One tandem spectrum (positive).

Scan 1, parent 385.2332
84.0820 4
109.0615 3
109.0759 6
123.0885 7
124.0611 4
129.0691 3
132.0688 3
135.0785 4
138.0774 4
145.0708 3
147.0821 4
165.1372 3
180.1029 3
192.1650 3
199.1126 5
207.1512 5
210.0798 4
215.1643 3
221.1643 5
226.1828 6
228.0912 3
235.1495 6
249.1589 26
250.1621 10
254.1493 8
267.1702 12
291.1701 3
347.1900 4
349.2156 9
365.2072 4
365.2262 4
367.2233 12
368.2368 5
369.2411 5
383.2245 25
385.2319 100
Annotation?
Tentative composition C19H33N2O6+. RT 2.8 min.

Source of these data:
Source: Homo sapiens
Acquired on: maXis
Sample metadata: extract: ethanol extraction; recent antibiotic use: <1 month; material: stool
Title: CMI - UVA Fecal Metabolomics 10.11.2018
Accession: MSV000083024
